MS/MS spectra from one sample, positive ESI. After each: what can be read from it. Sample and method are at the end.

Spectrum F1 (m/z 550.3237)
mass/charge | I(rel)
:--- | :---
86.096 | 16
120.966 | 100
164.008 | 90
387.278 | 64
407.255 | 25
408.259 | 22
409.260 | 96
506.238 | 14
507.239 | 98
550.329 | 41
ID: By mass alone: 86.096 C5H12N+. The spectrum may be mixed. It comes off at 5.3 min. Collision energy 27.5.

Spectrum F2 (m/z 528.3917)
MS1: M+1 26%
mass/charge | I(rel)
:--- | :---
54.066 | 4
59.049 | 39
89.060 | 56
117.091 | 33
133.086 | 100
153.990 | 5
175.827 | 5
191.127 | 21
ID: By mass alone: 133.086 C6H13O3+, 117.091 C6H13O2+, 89.060 C4H9O2+, 59.049 C3H7O+. It comes off at 5.1 min. Collision energy 27.5.

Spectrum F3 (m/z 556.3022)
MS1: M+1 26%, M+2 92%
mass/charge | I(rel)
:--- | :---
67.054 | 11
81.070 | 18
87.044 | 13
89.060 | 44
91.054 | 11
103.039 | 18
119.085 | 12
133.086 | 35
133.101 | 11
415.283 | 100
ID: Tentative composition C28H47NO8P+. Class: Glycerophospholipids. (p = 0.77). It comes off at 6.1 min. Collision energy 27.5.
Peak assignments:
- 67.054 C5H7+
- 81.070 C6H9+
- 87.044 C4H7O2+
- 91.054 C7H7+
- 103.039 C4H7O3+
- 119.085 C9H11+
- 133.101 C10H13+
- 415.283 C26H39O4+

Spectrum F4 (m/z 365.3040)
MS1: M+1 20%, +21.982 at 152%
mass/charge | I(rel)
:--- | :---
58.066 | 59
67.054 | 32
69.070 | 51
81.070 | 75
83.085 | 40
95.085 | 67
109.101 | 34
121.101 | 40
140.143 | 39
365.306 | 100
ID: Tentative composition C23H41O3+. (p = 0.74). It comes off at 5.9 min. Collision energy 27.5.
Peak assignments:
- 67.054 C5H7+
- 69.070 C5H9+
- 81.070 C6H9+
- 83.085 C6H11+
- 95.085 C7H11+
- 109.101 C8H13+
- 121.101 C9H13+
- 365.306 precursor

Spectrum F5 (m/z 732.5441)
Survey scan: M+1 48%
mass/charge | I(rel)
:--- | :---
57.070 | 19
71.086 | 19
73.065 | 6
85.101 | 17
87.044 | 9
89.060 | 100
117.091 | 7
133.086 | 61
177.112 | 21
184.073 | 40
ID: By mass alone: 133.086 C6H13O3+, 117.091 C6H13O2+, 89.060 C4H9O2+, 87.044 C4H7O2+, 85.101 C6H13+, 73.065 C4H9O+, 71.086 C5H11+, 57.070 C4H9+. It comes off at 6.0 min. Collision energy 27.5.

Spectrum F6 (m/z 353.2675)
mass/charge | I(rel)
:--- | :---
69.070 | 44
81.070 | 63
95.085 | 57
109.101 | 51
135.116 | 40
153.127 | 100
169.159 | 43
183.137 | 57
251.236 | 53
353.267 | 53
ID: Tentatively the lipid MG 18:2;O (C21H38O5, [M+H-H2O]+). (p = 0.51). It comes off at 5.3 min. Collision energy 27.5.
Peak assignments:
- 69.070 C5H9+
- 81.070 C6H9+
- 95.085 C7H11+
- 109.101 C8H13+
- 135.116 C10H15+
- 153.127 C10H17O+
- 169.159 C11H21O+
- 183.137 C11H19O2+
- 251.236 C17H31O+
- 353.267 precursor

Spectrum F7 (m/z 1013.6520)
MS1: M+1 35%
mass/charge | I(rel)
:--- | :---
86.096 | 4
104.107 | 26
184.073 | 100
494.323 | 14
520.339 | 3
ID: Tentative composition C48H100N2NaO14P2+. The call may need more than this one scan. (p = 0.63). It comes off at 5.4 min. Collision energy 27.5.
Peak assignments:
- 104.107 C5H14NO+

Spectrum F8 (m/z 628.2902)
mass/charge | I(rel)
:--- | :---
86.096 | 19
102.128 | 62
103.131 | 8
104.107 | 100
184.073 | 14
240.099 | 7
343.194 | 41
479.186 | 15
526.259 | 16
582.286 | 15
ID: Losses from the precursor: CH2O2 to 582.286. By mass alone: 104.107 C5H14NO+, 102.128 C6H16N+, 86.096 C5H12N+. Candidate ion formulas, none certain: C32H47NNaO8S+, score 0.30. It comes off at 5.3 min. Collision energy 27.5.

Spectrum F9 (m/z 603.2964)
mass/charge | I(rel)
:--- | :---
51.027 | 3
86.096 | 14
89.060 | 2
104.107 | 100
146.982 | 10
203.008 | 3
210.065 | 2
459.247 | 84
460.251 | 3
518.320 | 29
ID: By mass alone: 104.107 C5H14NO+, 86.096 C5H12N+. It comes off at 6.2 min. Collision energy 27.5.

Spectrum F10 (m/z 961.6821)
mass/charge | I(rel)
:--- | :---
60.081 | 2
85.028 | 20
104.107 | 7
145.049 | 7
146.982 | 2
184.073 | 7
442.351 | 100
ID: By mass alone: 104.107 C5H14NO+, 85.028 C4H5O2+. It comes off at 5.3 min. Collision energy 27.5.

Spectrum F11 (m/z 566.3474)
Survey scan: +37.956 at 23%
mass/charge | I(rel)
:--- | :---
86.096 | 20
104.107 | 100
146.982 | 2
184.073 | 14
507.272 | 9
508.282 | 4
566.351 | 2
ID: By mass alone: 104.107 C5H14NO+, 86.096 C5H12N+. It comes off at 6.3 min. Collision energy 27.5.

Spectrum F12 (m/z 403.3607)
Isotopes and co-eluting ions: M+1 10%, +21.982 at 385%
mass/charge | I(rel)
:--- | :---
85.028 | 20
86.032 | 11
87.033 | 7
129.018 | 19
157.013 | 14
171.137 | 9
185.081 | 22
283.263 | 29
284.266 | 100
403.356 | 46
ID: By mass alone: 171.137 C10H19O2+, 157.013 C6H5O5+, 129.018 C5H5O4+, 85.028 C4H5O2+. It comes off at 5.9 min. Collision energy 27.5.

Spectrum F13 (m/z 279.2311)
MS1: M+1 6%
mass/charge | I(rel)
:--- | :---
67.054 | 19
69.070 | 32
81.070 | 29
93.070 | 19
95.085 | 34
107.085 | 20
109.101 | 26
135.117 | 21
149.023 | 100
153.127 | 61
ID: Ion formula C18H31O2+; adduct and structure open. Class: Fatty Acyls. (p = 1.00). It comes off at 6.0 min. Collision energy 27.5.
Peak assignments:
- 67.054 C5H7+
- 69.070 C5H9+
- 81.070 C6H9+
- 93.070 C7H9+
- 95.085 C7H11+
- 107.085 C8H11+
- 109.101 C8H13+
- 135.117 C10H15+
- 153.127 C10H17O+

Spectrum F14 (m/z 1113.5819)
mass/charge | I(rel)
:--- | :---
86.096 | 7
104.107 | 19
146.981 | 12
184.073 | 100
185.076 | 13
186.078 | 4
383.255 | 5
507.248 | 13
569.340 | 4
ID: By mass alone: 104.107 C5H14NO+, 86.096 C5H12N+. The spectrum may be mixed. It comes off at 5.3 min. Collision energy 27.5.

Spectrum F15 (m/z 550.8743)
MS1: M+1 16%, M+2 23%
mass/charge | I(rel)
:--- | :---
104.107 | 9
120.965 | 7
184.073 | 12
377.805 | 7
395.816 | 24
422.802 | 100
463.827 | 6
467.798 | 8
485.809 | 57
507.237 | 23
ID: Reads as inorganic or metal-containing ion. (p = 0.65). It comes off at 5.5 min. Collision energy 27.5.

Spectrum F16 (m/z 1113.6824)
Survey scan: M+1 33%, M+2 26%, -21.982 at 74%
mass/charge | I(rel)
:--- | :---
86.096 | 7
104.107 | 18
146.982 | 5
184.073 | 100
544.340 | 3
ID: By mass alone: 104.107 C5H14NO+, 86.096 C5H12N+. It comes off at 5.4 min. Collision energy 27.5.

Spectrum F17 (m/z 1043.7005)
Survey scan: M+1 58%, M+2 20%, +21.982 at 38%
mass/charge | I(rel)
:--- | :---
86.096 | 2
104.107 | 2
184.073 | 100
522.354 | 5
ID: Tentative composition C52H105N2O14P2+. (p = 0.77). It comes off at 6.1 min. Collision energy 27.5.

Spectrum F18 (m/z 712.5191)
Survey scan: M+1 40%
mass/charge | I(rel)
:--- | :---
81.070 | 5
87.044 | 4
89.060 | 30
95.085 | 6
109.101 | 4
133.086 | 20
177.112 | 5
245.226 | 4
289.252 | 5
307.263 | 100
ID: Likely formula C36H70O12 ([M+NH4]+, ion C36H74NO12+). (p = 0.70). It comes off at 5.2 min. Collision energy 27.5.
Structure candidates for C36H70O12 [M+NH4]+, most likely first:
- CCCCCCC(O)CC=CCCCCCCCC(=O)OCCOCCOCCOCCOCCOCCOCCOCCOCCO (in silico) (0.16)
- not listed (0.84)
Peak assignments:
- 81.070 C6H9+
- 89.060 C4H9O2+
- 95.085 C7H11+
- 133.086 C6H13O3+
- 177.112 C8H17O4+
- 289.252 C20H33O+
- 307.263 C20H35O2+

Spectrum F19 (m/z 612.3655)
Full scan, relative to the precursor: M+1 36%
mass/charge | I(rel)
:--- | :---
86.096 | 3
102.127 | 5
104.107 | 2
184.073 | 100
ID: Probably PC 24:5, C32H54NO8P, as [M+H]+. (p = 0.86). It comes off at 5.7 min. Collision energy 27.5.
Peak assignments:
- 102.127 C6H16N+

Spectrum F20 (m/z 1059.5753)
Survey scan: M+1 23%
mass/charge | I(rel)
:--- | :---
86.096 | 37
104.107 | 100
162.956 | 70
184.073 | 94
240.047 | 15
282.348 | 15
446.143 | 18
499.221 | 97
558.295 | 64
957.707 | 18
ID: By mass alone: 104.107 C5H14NO+, 86.096 C5H12N+. It comes off at 5.4 min. Collision energy 27.5.

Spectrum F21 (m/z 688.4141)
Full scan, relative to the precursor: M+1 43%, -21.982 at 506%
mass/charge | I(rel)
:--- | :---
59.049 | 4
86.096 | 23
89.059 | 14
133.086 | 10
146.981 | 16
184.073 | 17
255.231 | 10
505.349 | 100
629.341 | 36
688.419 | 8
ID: Probably PC 25:1;O2, C33H64NO10P, as [M+Na]+. (p = 0.84). It comes off at 6.5 min. Collision energy 27.5.
Peak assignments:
- 59.049 C3H7O+
- 86.096 C5H12N+
- 89.059 C4H9O2+
- 133.086 C6H13O3+
- 146.981 C2H5NaO4P+
- 255.231 C16H31O2+
- 505.349 C28H50NaO6+
- 629.341 C30H55NaO10P+ loss of C3H9N
- 688.419 precursor

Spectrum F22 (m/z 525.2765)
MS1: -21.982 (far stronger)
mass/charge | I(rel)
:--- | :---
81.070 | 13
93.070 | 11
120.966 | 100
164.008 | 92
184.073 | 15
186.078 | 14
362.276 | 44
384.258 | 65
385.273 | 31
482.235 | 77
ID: Losses from the precursor: C2H8NO4P to 384.258. By mass alone: 93.070 C7H9+, 81.070 C6H9+. It comes off at 5.4 min. Collision energy 27.5.

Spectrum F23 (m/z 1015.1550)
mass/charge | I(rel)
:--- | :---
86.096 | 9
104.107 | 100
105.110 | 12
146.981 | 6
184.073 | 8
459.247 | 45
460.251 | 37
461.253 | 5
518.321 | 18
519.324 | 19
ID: By mass alone: 104.107 C5H14NO+, 86.096 C5H12N+. The spectrum may be mixed. It comes off at 6.2 min. Collision energy 27.5.

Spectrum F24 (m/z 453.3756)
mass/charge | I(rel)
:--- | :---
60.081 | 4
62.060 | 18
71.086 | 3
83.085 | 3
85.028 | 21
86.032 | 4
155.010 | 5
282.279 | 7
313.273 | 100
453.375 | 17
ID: Ion formula C27H50NO4+; adduct and structure open. Class: Fatty Acyls. The selected precursor is its M+1 isotope peak. (p = 0.98). It comes off at 6.4 min. Collision energy 27.5.

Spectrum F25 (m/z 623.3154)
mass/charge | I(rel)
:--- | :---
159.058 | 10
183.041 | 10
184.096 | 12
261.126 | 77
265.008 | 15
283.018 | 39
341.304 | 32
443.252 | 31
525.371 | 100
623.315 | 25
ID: Ion formula C27H53NaO12P+; adduct and structure open. Class: Glycerophospholipids. This scan alone may not settle the call. (p = 0.97) The spectrum may be mixed. It comes off at 6.7 min. Collision energy 27.5.
Peak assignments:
- 261.126 C19H17O+
- 265.008 C6H11NaO8P+
- 283.018 C6H13NaO9P+
- 341.304 C21H41O3+
- 443.252 C21H41NaO6P+
- 623.315 precursor

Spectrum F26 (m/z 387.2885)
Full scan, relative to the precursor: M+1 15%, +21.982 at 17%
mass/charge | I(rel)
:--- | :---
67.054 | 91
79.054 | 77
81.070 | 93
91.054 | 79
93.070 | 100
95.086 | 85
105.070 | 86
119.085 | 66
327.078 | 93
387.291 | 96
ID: By mass alone: 119.085 C9H11+, 105.070 C8H9+, 95.086 C7H11+, 93.070 C7H9+, 91.054 C7H7+, 81.070 C6H9+, 79.054 C6H7+, 67.054 C5H7+. It comes off at 5.9 min. Collision energy 27.5.

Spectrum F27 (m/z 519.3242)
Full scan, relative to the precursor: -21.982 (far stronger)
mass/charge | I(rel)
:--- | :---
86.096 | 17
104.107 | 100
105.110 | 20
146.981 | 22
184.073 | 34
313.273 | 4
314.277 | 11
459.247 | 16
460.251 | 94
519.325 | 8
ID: Tentatively the lipid LPC 16:0 (C24H50NO7P, [M+Na]+). The selected precursor is its M+1 isotope peak. (p = 0.68). It comes off at 6.1 min. Collision energy 27.5.

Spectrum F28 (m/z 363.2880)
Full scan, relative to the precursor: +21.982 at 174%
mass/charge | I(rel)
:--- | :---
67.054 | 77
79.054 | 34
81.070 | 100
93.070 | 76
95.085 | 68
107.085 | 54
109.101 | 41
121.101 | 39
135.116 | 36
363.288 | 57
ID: Likely formula C23H40O4 ([M+H-H2O]+, ion C23H39O3+). (p = 0.74). It comes off at 5.3 min. Collision energy 27.5.
Peak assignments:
- 67.054 C5H7+
- 79.054 C6H7+
- 81.070 C6H9+
- 93.070 C7H9+
- 95.085 C7H11+
- 107.085 C8H11+
- 109.101 C8H13+
- 121.101 C9H13+
- 135.116 C10H15+
- 363.288 precursor

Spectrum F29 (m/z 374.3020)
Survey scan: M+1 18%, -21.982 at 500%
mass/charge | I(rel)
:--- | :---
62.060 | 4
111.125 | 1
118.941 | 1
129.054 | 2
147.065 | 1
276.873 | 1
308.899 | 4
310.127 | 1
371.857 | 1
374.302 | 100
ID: Ion formula C22H41NNaO2+; adduct and structure open. This ion alone may not settle the call. It comes off at 6.8 min. Collision energy 27.5.

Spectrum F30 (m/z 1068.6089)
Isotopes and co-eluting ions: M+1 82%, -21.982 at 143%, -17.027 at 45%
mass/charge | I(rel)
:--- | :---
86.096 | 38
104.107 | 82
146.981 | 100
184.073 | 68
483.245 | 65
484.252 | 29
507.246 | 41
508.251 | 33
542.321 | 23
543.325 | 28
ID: By mass alone: 104.107 C5H14NO+, 86.096 C5H12N+. It comes off at 5.4 min. Collision energy 27.5.

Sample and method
MS platform: Thermo Q Exactive Orbitrap
Method: positive mode
Run type: pooled QC
This injection: material: Heart; genotype: CHCHD10 S55L Het; treatment: High Fat Diet
Study: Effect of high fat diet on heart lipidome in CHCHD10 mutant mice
